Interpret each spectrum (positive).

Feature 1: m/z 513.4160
**Intense (20-100%)** 157.1228 [C9H17O2+]
**Moderate (5-20%)** 149.1331 [C11H17+],153.1282,158.1262,167.1429 [C11H19O+],171.1374 [C10H19O2+],205.1923,213.1853 [C13H25O2+],223.2061 [C15H27O+],241.2198,265.2531 [C18H33O+],386.3397
**Faint (0-5%)** 185.1537 [C11H21O2+],511.3941
Likely formula C30H56O6 ([M+H]+, ion C30H57O6+). Estimated probability 0.79. It comes off at 6.5 min.
Structure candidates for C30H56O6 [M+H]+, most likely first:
9,10-di(hexanoyloxy)octadecanoic acid, CCCCCCCCC(OC(=O)CCCCC)C(CCCCCCCC(=O)O)OC(=O)CCCCC (0.10)
14,14-di(octanoyloxy)tetradecanoic acid, CCCCCCCC(=O)OC(CCCCCCCCCCCCC(=O)O)OC(=O)CCCCCCC (0.03)
2-(9-octadecan-9-yloxy-9-oxononyl)propanedioic acid, CCCCCCCCCC(CCCCCCCC)OC(=O)CCCCCCCCC(C(=O)O)C(=O)O (0.03)
something else (0.84)

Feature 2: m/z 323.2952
**Intense (20-100%)** 147.1170 [C11H15+],149.1320 [C11H17+],151.1119 [C10H15O+],161.1326 [C12H17+],163.1482 [C12H19+],165.1292,175.1478 [C13H19+],179.1794 [C13H23+],189.1641,219.2108 [C16H27+],245.2272,263.2370 [C18H31O+ (C3H8O lost)]
**Moderate (5-20%)** 151.1492,179.1434 [C12H19O+]
A weak lead: FA 18:2 ester of isopropanol, C21H38O2, [M+H]+. Estimated probability 0.63. It comes off at 6.5 min.

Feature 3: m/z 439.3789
**Intense (20-100%)** 147.1172 [C11H15+],149.1329 [C11H17+],151.1120 [C10H15O+],161.1328 [C12H17+],163.1482 [C12H19+],165.1279 [C11H17O+],175.1484 [C13H19+],179.1433 [C12H19O+],189.1642 [C14H21+],245.2271,246.2305,263.2378
**Moderate (5-20%)** 193.1593 [C13H21O+],264.2410
Composition C27H51O4+; not identified further. Class: Fatty Acyls. Estimated probability 0.99. It comes off at 6.5 min.

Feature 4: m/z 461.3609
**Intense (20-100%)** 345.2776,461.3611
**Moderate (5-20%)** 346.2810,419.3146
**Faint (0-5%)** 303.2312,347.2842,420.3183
Tentative composition C27H50NaO4+. A better scan would help confirm this. It comes off at 6.5 min.

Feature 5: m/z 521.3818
**Intense (20-100%)** 405.2984 [C23H42NaO4+],521.3819 [C29H54NaO6+ (precursor)]
**Moderate (5-20%)** 281.1732 [C16H25O4+],295.1892 [C17H27O4+],309.2038 [C16H30NaO4+],406.3011
**Faint (0-5%)** 177.1640,253.1433,282.1757,296.1931,310.2086,323.2195,391.2823 [C22H40NaO4+],407.3056
Likely formula C29H54O6 ([M+Na]+, ion C29H54NaO6+). A better scan would help confirm this. Estimated probability 0.73. It comes off at 6.6 min.

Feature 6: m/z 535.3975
**Intense (20-100%)** 535.3975 [C30H56NaO6+ (precursor)]
**Moderate (5-20%)** 365.2669
**Faint (0-5%)** 149.1318 [C11H17+],161.1335,163.1502,219.2115,237.2218 [C16H29O+],245.2279,263.2366 [C18H31O+],267.1932 [C14H28NaO3+],366.2701,532.3881,533.3728,533.4164
Tentative composition C30H56NaO6+. A better scan would help confirm this. Estimated probability 0.78. It comes off at 6.6 min.

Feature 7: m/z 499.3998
**Intense (20-100%)** 149.1348,153.1270 [C10H17O+],163.1489,167.1426 [C11H19O+],177.1637 [C13H21+],181.1576 [C12H21O+],195.1741 [C13H23O+],380.3891
**Moderate (5-20%)** 171.1394,178.1671,185.1542 [C11H21O2+],196.1780,227.1995 [C14H27O2+],381.3929
Tentative composition C29H55O6+. A better scan would help confirm this. Estimated probability 0.79. It comes off at 6.6 min.

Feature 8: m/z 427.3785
**Intense (20-100%)** 149.1326 [C11H17+],153.1280 [C10H17O+],163.1484 [C12H19+],167.1434 [C11H19O+],181.1588 [C12H21O+],219.2114,237.2220 [C16H29O+],255.2328
**Moderate (5-20%)** 145.1221 [C8H17O2+],177.1648,205.1958,220.2144,223.2065,238.2257
Tentatively 6-icosan-9-yloxy-6-oxohexanoic acid, CCCCCCCCCCCC(CCCCCCCC)OC(=O)CCCCC(=O)O or a related isomer (C26H50O4, [M+H]+). Class: Fatty Acyls. Estimated probability 0.52. It comes off at 6.7 min.

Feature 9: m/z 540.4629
**Intense (20-100%)** 149.1329 [C11H17+],156.1373 [C9H18NO+],167.1435 [C11H19O+],185.1532 [C11H21O2+]
**Moderate (5-20%)** 150.1365,168.1482,177.1650,181.0823,217.1962,235.2076,241.2170,251.2395,263.2375 [C18H31O+],268.2624 [C17H34NO+]
Tentative composition C32H62NO5+. Estimated probability 0.51. It comes off at 6.7 min.

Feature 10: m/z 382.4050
**Intense (20-100%)** 382.4051 [C25H52NO+ (precursor)]
**Moderate (5-20%)** 312.3267 [C20H42NO+ (C5H10 lost)]
**Faint (0-5%)** 158.1540 [C9H20NO+],172.1688,313.3304,314.3340,380.3911
[M+H]+ of C25H51NO; probably amylamine-C20:0, CCCCCCCCCCCCCCCCCCCC(=O)NCCCCC or a near isomer. Class: Fatty Acyls. Estimated probability 0.84. It comes off at 6.7 min.
Structure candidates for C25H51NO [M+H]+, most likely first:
amylamine-C20:0, CCCCCCCCCCCCCCCCCCCC(=O)NCCCCC (0.23)
CCCCCCCCCCCCCCCCCCCC(=O)NCC(C)CC (in silico) (0.05)
CCCCCCCCCCCCCCCCCCCC(=O)NCCC(C)C (in silico) (0.03)
something else (0.69)

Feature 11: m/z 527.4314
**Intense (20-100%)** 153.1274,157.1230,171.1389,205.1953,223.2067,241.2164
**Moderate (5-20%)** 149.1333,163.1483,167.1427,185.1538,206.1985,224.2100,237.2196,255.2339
By mass alone: 167.1427 C11H19O+, 163.1483 C12H19+, 153.1274 C10H17O+. Formula: undetermined. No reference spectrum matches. It comes off at 6.8 min.

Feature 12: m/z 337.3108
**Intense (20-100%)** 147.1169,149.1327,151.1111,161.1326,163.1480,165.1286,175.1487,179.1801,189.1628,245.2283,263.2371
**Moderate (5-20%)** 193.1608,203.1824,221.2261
By mass alone: 163.1480 C12H19+, 149.1327 C11H17+. Formula: undetermined. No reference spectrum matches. It comes off at 6.8 min.

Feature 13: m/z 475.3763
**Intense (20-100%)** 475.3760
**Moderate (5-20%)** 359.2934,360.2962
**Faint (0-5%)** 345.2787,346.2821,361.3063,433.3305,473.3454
Composition C28H52NaO4+; not identified further. A better scan would help confirm this. It comes off at 6.8 min.

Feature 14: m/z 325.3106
**Intense (20-100%)** 149.1327 [C11H17+],153.1280 [C10H17O+],163.1484 [C12H19+],167.1430 [C11H19O+],177.1643 [C13H21+],191.1798,247.2409 [C18H31+ (C3H10O2 lost)],248.2438,265.2518 [C18H33O+ (C3H8O lost)]
**Moderate (5-20%)** 150.1335,181.1601,195.1753,205.1941,209.1885
Tentative composition C21H41O2+. May be an in-source fragment. Estimated probability 0.69. It comes off at 6.9 min.

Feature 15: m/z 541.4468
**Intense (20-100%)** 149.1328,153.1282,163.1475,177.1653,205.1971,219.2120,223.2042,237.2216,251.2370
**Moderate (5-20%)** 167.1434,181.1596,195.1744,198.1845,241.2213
Tentative composition C32H61O6+. It comes off at 6.9 min.

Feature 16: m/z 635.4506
**Intense (20-100%)** 635.4504 [C35H64NaO8+ (precursor)]
**Moderate (5-20%)** 349.2345 [C19H34NaO4+],350.2385,367.2112 [C20H31O6+],405.2964 [C23H42NaO4+],465.3231,505.3498 [C28H50NaO6+],519.3650 [C29H52NaO6+],633.4581
**Faint (0-5%)** 251.1241 [C12H20NaO4+],309.2050 [C18H29O4+],335.2198,377.2697 [C23H37O4+],520.3686
Likely formula C35H64O8 ([M+Na]+, ion C35H64NaO8+). A better scan would help confirm this. Estimated probability 0.84. It comes off at 6.9 min.

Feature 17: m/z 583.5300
**Intense (20-100%)** 149.1324 [C11H17+],153.1274 [C10H17O+],177.1648,247.2424 [C18H31+],265.2529 [C18H33O+],266.2572,283.2634 [C18H35O2+]
**Moderate (5-20%)** 163.1484 [C12H19+],167.1433 [C11H19O+],181.1597,191.1803,195.1743 [C13H23O+],212.2017,248.2451
Tentatively 12-(12-hydroxyoctadecanoyloxy)octadecanoic acid, CCCCCCC(O)CCCCCCCCCCC(=O)OC(CCCCCC)CCCCCCCCCCC(=O)O or a related isomer (C36H70O5, [M+H]+). Class: Fatty Acyls. Estimated probability 0.52. It comes off at 7.0 min.
Structure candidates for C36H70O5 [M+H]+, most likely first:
12-(12-hydroxyoctadecanoyloxy)octadecanoic acid, CCCCCCC(O)CCCCCCCCCCC(=O)OC(CCCCCC)CCCCCCCCCCC(=O)O (0.23)
12-(7-hydroxyoctadecanoyloxy)octadecanoic acid, CCCCCCCCCCCC(O)CCCCCC(=O)OC(CCCCCC)CCCCCCCCCCC(=O)O (0.08)
2-(12-hydroxyoctadecanoyloxy)octadecanoic acid, CCCCCCCCCCCCCCCCC(OC(=O)CCCCCCCCCCC(O)CCCCCC)C(=O)O (0.08)
2-(18-hydroxyoctadecanoyloxy)octadecanoic acid, CCCCCCCCCCCCCCCCC(OC(=O)CCCCCCCCCCCCCCCCCO)C(=O)O (0.04)
something else (0.57)

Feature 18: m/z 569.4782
**Intense (20-100%)** 149.1329 [C11H17+],153.1275 [C10H17O+],163.1490,167.1425 [C11H19O+],171.1385 [C10H19O2+],181.1586 [C12H21O+],205.1960,219.2120,223.2057 [C15H27O+],237.2218 [C16H29O+],241.2162 [C15H29O2+],255.2325 [C16H31O2+],265.2533 [C18H33O+]
**Moderate (5-20%)** 247.2424 [C18H31+]
Likely formula C34H64O6 ([M+H]+, ion C34H65O6+). Class: Fatty Acyls. Estimated probability 0.75. It comes off at 7.0 min.

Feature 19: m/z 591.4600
**Intense (20-100%)** 379.2823,393.2985,591.4600 [C34H64NaO6+ (precursor)]
**Moderate (5-20%)** 380.2870,394.3016,589.4290
**Faint (0-5%)** 299.0623,337.2754,381.2871,395.3070,407.3123 [C23H44NaO4+],421.3299,475.3735 [C28H52NaO4+],476.3835
Tentative composition C34H64NaO6+. Estimated probability 0.59. It comes off at 7.0 min.

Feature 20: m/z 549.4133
**Intense (20-100%)** 433.3296 [C25H46NaO4+],549.4134 [C31H58NaO6+ (precursor)]
**Moderate (5-20%)** 295.1884 [C15H28NaO4+],309.2043,434.3330
**Faint (0-5%)** 281.1731,282.1758,296.1917,310.2098,323.2207 [C19H31O4+],324.2251,337.2361 [C20H33O4+],351.2502 [C19H36NaO4+],435.3358
Tentative composition C31H58NaO6+. It comes off at 7.0 min.

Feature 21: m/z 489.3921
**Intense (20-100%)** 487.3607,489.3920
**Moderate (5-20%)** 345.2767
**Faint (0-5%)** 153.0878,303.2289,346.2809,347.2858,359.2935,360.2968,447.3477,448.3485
Composition C29H54NaO4+; not identified further. This ion alone may not settle the call. It comes off at 7.0 min.

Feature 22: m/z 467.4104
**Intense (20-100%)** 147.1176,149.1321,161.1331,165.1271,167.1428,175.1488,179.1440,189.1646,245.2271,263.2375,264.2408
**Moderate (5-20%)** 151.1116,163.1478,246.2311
Composition C29H55O4+; not identified further. A better scan would help confirm this. It comes off at 7.0 min.

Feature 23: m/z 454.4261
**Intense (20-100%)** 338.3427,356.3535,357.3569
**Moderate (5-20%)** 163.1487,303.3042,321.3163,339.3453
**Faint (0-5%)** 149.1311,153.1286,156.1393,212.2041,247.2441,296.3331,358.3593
Tentative composition C28H56NO3+. A better scan would help confirm this. It comes off at 7.1 min.

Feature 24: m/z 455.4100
**Intense (20-100%)** 149.1326 [C11H17+],153.1277 [C10H17O+],163.1483 [C12H19+],167.1431 [C11H19O+],177.1641 [C13H21+],181.1589 [C12H21O+],191.1795 [C14H23+],247.2426 [C18H31+],265.2528 [C18H33O+]
**Moderate (5-20%)** 195.1747 [C13H23O+],209.1903 [C14H25O+],248.2460,266.2569,283.2628 [C18H35O2+]
Likely formula C28H54O4 ([M+H]+, ion C28H55O4+). Class: Fatty Acyls. Estimated probability 1.00. It comes off at 7.1 min.
Structure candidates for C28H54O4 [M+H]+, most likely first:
2-hexanoyloxydocosanoic acid, CCCCCCCCCCCCCCCCCCCCC(OC(=O)CCCCC)C(=O)O (0.13)
2-tetradecanoyloxytetradecanoic acid, CCCCCCCCCCCCCC(=O)OC(CCCCCCCCCCCC)C(=O)O (0.03)
something else (0.84)

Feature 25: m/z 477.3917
**Intense (20-100%)** 477.3916 [C28H54NaO4+ (precursor)]
**Moderate (5-20%)** 361.3080 [C22H42NaO2+]
**Faint (0-5%)** 347.2930 [C21H40NaO2+],348.2963,362.3108
Tentatively 9-hexanoyloxydocosanoic acid, CCCCCCCCCCCCCC(CCCCCCCC(=O)O)OC(=O)CCCCC or a related isomer (C28H54O4, [M+Na]+). Class: Fatty Acyls. This ion alone may not settle the call. Estimated probability 0.51. It comes off at 7.1 min.

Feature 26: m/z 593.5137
**Intense (20-100%)** 149.1323 [C11H17+],205.1954 [C15H25+],223.2049 [C15H27O+],241.2164 [C15H29O2+],245.2268 [C18H29+],263.2382,445.4036 [C30H53O2+],463.4178,481.4254 [C30H57O4+],590.4493,591.4091,591.4902
**Moderate (5-20%)** 153.1259,475.3872
Tentative composition C37H69O5+. Estimated probability 0.88. It comes off at 7.1 min.

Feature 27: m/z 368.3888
**Intense (20-100%)** 368.3876 [C24H50NO+ (precursor)]
**Faint (0-5%)** 284.2936 [C18H38NO+ (C6H12 lost)],366.3150
Composition C24H50NO+; not identified further. A better scan would help confirm this. Estimated probability 0.96. It comes off at 7.1 min.
Structure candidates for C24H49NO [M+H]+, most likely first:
14-methyl-N-octylpentadecanamide, CCCCCCCCNC(=O)CCCCCCCCCCCCC(C)C (0.07)
N-hexyloctadecanamide, CCCCCCCCCCCCCCCCCC(=O)NCCCCCC (0.05)
N-octylhexadecanamide, CCCCCCCCCCCCCCCC(=O)NCCCCCCCC (0.04)
something else (0.84)

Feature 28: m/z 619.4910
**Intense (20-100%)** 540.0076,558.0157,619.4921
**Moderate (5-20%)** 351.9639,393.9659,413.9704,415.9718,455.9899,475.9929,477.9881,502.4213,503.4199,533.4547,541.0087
Composition C36H68NaO6+; not identified further. This ion alone may not settle the call. It comes off at 7.2 min.

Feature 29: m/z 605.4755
**Intense (20-100%)** 393.2982,605.4755 [C35H66NaO6+ (precursor)]
**Moderate (5-20%)** 394.3008,421.3292,422.3340,489.3922 [C29H54NaO4+],603.4955
**Faint (0-5%)** 305.2447 [C18H34NaO2+],407.3113 [C23H44NaO4+],423.3313,435.3502,449.3657,490.3957,603.4202
Likely formula C35H66O6 ([M+Na]+, ion C35H66NaO6+). A better scan would help confirm this. Estimated probability 0.71. It comes off at 7.2 min.

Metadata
Instrument: maXis
Run details: material: synthetic acyl ester mixture with fatty acid C6:0; method: LC-MS/MS, maXis Q-ToF, positive mode; run type: standard
Dataset: Synthetic mixtures of acyl esters
